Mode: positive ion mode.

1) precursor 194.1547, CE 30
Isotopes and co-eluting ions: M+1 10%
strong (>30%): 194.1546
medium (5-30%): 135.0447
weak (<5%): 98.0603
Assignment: Ion formula C12H20NO+; adduct and structure open. Another ion of the same compound would help confirm this. Retention time: 37 s.

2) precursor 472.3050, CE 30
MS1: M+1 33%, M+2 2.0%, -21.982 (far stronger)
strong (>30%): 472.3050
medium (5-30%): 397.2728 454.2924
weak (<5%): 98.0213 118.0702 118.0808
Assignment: Tentatively glycodeoxycholic acid, CC(CCC(=O)NCC(=O)O)C1CCC2C3CCC4CC(O)CCC4(C)C3CC(O)C12C (C26H43NO5, [M+Na]+). Retention time: 39 s.

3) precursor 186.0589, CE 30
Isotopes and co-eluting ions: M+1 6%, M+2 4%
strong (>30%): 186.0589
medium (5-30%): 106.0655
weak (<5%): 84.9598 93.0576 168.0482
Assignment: Best ion formula, uncertain: C8H12NO2S+. This spectrum alone may not be enough to confirm it. Confidence 0.73. Retention time: 40 s.
Peak formulas, by exact mass: 186.0589 precursor | 168.0482 C8H10NOS+ loss of H2O | 106.0655 C7H8N+ loss of CH4O2S | 93.0576 C6H7N+•

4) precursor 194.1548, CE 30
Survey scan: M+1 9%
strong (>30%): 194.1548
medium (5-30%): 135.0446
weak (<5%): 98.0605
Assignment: Best ion formula, uncertain: C12H20NO+. Another ion of the same compound would help confirm this. Retention time: 40 s.

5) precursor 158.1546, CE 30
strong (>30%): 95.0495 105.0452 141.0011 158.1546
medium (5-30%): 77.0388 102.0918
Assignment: Best ion formula, uncertain: C9H20NO+. A better scan would help confirm this. Much of the strong signal is not assigned to this ion. The spectrum may be mixed. Retention time: 41 s.

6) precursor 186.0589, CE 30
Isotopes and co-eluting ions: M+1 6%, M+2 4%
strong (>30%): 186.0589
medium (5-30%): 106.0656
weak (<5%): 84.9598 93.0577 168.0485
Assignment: Best ion formula, uncertain: C8H12NO2S+. This spectrum alone may not be enough to confirm it. Confidence 0.82. Retention time: 42 s.
Peak formulas, by exact mass: 186.0589 precursor | 168.0485 C8H10NOS+ loss of H2O | 106.0656 C7H8N+ loss of CH4O2S | 93.0577 C6H7N+•

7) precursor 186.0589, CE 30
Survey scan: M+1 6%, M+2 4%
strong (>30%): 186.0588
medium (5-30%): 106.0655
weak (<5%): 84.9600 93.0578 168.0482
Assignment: Best ion formula, uncertain: C8H12NO2S+. This spectrum alone may not be enough to confirm it. Confidence 0.74. Retention time: 44 s.
Peak formulas, by exact mass: 186.0588 precursor | 168.0482 C8H10NOS+ loss of H2O | 106.0655 C7H8N+ loss of CH4O2S | 93.0578 C6H7N+•

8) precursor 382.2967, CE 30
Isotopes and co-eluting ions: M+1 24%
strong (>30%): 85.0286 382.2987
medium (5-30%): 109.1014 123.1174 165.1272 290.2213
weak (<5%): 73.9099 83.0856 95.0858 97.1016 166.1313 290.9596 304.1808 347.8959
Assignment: Best ion formula, uncertain: C22H40NO4+. Class: Fatty Acyls. Confidence 0.73. Retention time: 44 s.
Peak formulas, by exact mass: 382.2987 precursor | 165.1272 C11H17O+ | 123.1174 C9H15+ | 109.1014 C8H13+ | 97.1016 C7H13+ | 95.0858 C7H11+ | 85.0286 C4H5O2+ | 83.0856 C6H11+

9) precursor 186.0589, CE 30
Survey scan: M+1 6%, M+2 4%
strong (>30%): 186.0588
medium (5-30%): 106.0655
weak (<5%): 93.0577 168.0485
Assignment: Best ion formula, uncertain: C8H12NO2S+. This spectrum alone may not be enough to confirm it. Confidence 0.81. Retention time: 47 s.
Peak formulas, by exact mass: 186.0588 precursor | 168.0485 C8H10NOS+ loss of H2O | 106.0655 C7H8N+ loss of CH4O2S | 93.0577 C6H7N+•

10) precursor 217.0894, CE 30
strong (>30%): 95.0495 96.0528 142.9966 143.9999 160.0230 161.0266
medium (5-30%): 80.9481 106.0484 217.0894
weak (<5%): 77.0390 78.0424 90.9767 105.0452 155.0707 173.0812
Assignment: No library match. No formula scored well. Precursor loses C4H8 to 161.0266. By mass alone: 95.0495 C6H7O+. Retention time: 47 s.

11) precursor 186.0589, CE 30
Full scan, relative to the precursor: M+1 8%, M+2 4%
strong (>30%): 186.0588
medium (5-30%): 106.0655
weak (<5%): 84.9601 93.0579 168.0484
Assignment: Best ion formula, uncertain: C8H12NO2S+. This spectrum alone may not be enough to confirm it. Confidence 0.81. Retention time: 49 s.
Peak formulas, by exact mass: 186.0588 precursor | 168.0484 C8H10NOS+ loss of H2O | 106.0655 C7H8N+ loss of CH4O2S | 93.0579 C6H7N+•

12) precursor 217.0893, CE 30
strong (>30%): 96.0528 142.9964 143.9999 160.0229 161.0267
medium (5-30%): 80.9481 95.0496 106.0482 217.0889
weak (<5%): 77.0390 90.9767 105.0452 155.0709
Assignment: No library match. No formula scored well. Precursor loses C4H8 to 161.0267. By mass alone: 95.0496 C6H7O+. Retention time: 51 s.

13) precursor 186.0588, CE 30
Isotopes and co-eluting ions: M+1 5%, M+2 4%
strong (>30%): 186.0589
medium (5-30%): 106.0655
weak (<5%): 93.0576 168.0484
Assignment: Best ion formula, uncertain: C8H12NO2S+. This spectrum alone may not be enough to confirm it. Confidence 0.72. Retention time: 51 s.
Peak formulas, by exact mass: 186.0589 precursor | 168.0484 C8H10NOS+ loss of H2O | 106.0655 C7H8N+ loss of CH4O2S | 93.0576 C6H7N+•

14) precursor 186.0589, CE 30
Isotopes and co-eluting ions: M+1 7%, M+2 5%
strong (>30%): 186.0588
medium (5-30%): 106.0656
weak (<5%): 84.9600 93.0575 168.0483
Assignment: Best ion formula, uncertain: C8H12NO2S+. This spectrum alone may not be enough to confirm it. Confidence 0.81. Retention time: 54 s.
Peak formulas, by exact mass: 186.0588 precursor | 168.0483 C8H10NOS+ loss of H2O | 106.0656 C7H8N+ loss of CH4O2S | 93.0575 C6H7N+•

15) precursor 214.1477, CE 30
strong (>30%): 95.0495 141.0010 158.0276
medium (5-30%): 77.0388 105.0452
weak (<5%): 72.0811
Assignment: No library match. No formula scored well. The spectrum may be mixed. Retention time: 54 s.

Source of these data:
Species: Homo sapiens
Instrument: Thermo Q Exactive Plus Orbitrap
Sample: material: jejunum lumen supernatant; time: time point 10; method: CSH, positive mode; factor: Time point 10
Study: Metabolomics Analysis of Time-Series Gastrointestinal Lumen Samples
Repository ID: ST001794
